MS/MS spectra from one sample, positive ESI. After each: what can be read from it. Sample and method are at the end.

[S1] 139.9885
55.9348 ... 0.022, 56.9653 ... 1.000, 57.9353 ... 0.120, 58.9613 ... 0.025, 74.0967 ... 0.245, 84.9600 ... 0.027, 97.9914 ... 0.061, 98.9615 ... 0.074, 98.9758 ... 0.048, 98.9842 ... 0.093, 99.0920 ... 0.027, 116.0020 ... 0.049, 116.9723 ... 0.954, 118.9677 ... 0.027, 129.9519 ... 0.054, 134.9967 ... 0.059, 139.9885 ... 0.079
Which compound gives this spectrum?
Reads as inorganic or metal-containing ion. (p = 0.80). Elutes at 9.9 min.

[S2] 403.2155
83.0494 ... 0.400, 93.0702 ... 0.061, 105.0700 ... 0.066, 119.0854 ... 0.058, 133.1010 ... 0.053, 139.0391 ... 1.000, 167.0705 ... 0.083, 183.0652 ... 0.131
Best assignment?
Tentative formulas, best first: C20H35O6S+ 0.22. Elutes at 9.9 min.

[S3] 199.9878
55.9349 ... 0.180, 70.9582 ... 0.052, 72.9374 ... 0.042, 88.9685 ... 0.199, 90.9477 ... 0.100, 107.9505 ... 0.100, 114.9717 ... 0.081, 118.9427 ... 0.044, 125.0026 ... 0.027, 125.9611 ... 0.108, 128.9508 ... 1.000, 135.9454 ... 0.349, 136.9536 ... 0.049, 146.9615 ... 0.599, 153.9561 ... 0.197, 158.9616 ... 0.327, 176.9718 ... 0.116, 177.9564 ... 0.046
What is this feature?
Reads as inorganic or metal-containing ion. (p = 0.80). Elutes at 9.9 min.

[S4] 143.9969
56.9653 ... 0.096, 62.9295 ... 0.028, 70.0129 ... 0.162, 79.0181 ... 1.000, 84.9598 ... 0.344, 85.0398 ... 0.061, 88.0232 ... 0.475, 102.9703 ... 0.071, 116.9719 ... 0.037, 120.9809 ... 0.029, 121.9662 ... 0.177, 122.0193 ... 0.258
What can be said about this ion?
Unknown. Elutes at 9.9 min.

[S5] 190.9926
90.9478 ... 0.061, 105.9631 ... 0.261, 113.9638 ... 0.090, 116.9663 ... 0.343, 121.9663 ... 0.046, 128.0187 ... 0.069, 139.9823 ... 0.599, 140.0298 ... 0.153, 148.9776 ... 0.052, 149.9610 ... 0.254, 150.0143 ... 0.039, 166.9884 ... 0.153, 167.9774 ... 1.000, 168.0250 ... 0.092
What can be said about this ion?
Reads as inorganic or metal-containing ion. (p = 0.80). Elutes at 9.9 min.

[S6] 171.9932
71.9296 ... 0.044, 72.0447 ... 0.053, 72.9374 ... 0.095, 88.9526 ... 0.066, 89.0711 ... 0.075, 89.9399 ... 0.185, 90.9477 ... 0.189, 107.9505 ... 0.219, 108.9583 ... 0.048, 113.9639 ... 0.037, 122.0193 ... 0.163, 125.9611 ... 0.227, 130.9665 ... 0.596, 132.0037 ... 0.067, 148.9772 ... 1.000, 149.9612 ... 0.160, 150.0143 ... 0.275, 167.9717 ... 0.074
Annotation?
Reads as inorganic or metal-containing ion. (p = 0.80). Elutes at 9.9 min.

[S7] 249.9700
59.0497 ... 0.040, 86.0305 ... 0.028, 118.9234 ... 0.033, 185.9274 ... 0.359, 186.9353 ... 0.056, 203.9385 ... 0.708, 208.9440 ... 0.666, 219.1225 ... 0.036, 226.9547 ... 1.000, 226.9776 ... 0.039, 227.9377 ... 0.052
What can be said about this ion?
Reads as inorganic or metal-containing ion. (p = 0.80). Elutes at 9.9 min.

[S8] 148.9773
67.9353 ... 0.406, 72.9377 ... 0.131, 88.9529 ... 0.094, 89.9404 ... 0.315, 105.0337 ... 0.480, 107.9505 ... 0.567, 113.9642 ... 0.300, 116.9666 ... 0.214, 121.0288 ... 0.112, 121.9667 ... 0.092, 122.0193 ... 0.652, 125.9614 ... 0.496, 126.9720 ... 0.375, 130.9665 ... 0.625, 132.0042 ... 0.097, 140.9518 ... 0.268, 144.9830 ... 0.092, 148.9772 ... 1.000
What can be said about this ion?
Reads as inorganic or metal-containing ion. (p = 0.80). Elutes at 9.9 min.

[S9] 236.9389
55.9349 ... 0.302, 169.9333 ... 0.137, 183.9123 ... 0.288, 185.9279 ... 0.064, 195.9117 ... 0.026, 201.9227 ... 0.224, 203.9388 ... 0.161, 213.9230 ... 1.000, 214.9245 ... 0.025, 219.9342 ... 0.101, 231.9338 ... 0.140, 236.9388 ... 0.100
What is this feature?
Reads as inorganic or metal-containing ion. (p = 0.80). Elutes at 9.9 min.

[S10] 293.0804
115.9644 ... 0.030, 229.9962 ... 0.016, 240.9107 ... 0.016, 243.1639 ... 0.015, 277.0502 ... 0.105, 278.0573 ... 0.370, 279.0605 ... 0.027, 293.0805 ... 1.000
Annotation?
[M+H]+ of C18H12O4; best candidate, uncertain: karanjin, COc1c(-c2ccccc2)oc2c(ccc3occc32)c1=O. Likely class: Flavonoids. (p = 0.52). Elutes at 10.0 min.
Assigned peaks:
277.0502 = C17H9O4+ (loss of CH4)
278.0573 = C17H10O4+•
293.0805 = C18H13O4+ precursor
Candidates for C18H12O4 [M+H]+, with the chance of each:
52% karanjin, COc1c(-c2ccccc2)oc2c(ccc3occc32)c1=O
13% 7-methoxy-8-phenylfuro[3,2-h]chromen-6-one, COc1c(-c2ccccc2)oc2c(ccc3ccoc32)c1=O
9% Ponganone XI, COc1c(-c2ccccc2)oc2cc3occc3cc2c1=O
4% CCc1c(C2=C=CC=C2)oc2c(cc(O)c3occc32)c1=O (in silico)
22% none of these

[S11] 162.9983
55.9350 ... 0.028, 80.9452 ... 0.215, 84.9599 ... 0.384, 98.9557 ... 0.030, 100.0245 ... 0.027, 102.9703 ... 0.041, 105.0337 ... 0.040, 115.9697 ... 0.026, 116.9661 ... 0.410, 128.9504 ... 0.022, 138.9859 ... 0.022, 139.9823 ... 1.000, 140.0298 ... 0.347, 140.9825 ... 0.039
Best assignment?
Reads as inorganic or metal-containing ion. (p = 0.80). Elutes at 10.0 min.

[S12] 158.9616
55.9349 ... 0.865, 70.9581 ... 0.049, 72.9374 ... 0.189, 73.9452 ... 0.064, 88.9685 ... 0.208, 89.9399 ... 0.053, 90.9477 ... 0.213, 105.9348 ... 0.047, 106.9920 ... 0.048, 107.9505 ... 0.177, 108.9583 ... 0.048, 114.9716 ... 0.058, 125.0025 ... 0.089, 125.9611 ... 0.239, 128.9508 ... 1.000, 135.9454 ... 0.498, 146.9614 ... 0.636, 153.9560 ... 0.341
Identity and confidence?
Reads as inorganic or metal-containing ion. (p = 0.80). Elutes at 10.0 min.

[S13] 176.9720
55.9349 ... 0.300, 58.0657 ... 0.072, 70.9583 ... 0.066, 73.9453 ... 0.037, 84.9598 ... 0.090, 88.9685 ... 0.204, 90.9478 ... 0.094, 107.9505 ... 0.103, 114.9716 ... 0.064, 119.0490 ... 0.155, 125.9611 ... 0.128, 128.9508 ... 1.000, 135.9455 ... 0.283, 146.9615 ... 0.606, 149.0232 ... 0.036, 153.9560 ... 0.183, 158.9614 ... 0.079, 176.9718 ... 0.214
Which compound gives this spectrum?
Reads as inorganic or metal-containing ion. (p = 0.80). Elutes at 10.0 min.

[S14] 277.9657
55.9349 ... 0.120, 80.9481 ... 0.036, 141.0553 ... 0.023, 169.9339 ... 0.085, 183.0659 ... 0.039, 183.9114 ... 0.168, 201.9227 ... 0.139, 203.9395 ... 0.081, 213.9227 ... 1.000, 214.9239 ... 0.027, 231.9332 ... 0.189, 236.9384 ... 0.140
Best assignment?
Reads as inorganic or metal-containing ion. (p = 0.80). Elutes at 10.0 min.

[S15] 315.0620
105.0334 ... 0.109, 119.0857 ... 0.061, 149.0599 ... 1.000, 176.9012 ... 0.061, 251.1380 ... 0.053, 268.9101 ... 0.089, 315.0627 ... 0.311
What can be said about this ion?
Ion formula probably C18H12NaO4+. This ion alone may not settle the call. Elutes at 10.0 min.

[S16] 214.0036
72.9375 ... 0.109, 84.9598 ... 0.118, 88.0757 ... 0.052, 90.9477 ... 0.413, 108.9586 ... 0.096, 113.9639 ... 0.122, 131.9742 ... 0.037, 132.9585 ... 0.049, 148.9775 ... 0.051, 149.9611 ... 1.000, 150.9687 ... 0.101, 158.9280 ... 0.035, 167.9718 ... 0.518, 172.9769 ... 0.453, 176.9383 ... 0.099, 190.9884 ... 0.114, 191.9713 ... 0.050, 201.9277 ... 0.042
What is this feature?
Reads as inorganic or metal-containing ion. (p = 0.80). Elutes at 10.0 min.

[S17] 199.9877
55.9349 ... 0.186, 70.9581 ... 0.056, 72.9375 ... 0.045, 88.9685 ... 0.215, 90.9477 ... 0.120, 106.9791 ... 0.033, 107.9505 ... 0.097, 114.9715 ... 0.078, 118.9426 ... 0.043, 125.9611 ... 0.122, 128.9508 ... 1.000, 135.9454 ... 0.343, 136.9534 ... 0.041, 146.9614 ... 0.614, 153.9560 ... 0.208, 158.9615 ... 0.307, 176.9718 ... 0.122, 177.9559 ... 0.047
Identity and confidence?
Reads as inorganic or metal-containing ion. (p = 0.80). Elutes at 10.0 min.

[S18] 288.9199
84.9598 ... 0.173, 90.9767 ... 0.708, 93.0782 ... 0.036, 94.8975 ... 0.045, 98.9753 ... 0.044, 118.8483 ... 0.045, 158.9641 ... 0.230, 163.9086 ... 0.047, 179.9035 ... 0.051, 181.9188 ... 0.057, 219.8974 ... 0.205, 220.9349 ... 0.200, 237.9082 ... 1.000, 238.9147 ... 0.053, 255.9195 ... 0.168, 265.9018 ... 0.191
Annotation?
Reads as inorganic or metal-containing ion. (p = 0.80). Elutes at 10.1 min.

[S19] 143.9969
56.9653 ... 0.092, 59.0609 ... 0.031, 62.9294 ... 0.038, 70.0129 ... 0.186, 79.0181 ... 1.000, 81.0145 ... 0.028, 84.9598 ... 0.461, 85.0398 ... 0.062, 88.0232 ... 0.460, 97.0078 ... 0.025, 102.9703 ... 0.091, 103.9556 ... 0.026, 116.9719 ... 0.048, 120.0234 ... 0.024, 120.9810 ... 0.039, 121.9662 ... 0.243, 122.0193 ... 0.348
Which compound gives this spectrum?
Unassigned. Elutes at 10.1 min.

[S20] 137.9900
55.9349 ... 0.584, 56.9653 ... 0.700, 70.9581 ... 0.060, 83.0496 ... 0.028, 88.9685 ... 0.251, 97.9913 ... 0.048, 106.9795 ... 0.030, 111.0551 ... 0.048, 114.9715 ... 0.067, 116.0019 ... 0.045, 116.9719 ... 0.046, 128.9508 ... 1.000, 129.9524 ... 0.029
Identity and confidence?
Reads as inorganic or metal-containing ion. (p = 0.80). Elutes at 10.1 min.

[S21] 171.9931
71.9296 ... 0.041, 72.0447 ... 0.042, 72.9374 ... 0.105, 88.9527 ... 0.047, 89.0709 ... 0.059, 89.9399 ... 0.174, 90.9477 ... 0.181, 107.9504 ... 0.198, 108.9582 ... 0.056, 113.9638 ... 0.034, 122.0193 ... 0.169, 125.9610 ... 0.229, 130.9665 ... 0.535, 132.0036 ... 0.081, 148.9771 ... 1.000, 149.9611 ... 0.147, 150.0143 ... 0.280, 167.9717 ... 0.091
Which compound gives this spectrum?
Reads as inorganic or metal-containing ion. (p = 0.80). Elutes at 10.1 min.

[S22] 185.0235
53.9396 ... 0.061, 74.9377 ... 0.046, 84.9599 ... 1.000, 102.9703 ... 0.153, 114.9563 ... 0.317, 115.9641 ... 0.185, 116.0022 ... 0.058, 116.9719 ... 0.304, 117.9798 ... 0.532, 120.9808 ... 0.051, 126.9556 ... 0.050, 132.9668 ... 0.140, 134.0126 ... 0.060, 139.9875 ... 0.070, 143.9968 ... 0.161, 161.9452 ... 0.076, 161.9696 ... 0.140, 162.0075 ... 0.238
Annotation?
Reads as inorganic or metal-containing ion. (p = 0.80). Elutes at 10.1 min.

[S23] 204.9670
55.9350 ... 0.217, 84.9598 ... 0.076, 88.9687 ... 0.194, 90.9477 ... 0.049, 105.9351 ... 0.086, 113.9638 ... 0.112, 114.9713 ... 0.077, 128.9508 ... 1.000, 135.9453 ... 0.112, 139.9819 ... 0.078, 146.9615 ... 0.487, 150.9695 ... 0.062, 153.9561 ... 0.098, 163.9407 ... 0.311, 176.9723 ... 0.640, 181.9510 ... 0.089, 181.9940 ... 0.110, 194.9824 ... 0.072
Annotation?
Reads as inorganic or metal-containing ion. (p = 0.80). Elutes at 10.1 min.

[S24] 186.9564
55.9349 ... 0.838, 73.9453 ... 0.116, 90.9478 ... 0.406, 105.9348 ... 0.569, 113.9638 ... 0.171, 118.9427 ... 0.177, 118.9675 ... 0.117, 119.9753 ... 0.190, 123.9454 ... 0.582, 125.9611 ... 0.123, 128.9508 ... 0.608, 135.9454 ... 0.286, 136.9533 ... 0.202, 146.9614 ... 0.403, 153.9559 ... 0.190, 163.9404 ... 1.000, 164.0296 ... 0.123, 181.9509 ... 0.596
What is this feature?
Reads as inorganic or metal-containing ion. (p = 0.80). Elutes at 10.1 min.

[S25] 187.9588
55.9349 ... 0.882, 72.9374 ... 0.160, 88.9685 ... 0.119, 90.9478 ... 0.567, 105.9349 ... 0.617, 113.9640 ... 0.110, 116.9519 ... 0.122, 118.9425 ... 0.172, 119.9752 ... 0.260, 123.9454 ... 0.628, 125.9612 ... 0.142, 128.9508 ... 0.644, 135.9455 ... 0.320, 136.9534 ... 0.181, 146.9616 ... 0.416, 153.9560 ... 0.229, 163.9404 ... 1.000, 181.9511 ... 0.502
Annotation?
Reads as inorganic or metal-containing ion. (p = 0.80). Elutes at 10.1 min.

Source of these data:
Acquired on: Q-Exactive plus
Material: NIH standard mixture
Dose: concentration level 3
Method: MS1 resolution 17K, TOP8
Run type: standard
Data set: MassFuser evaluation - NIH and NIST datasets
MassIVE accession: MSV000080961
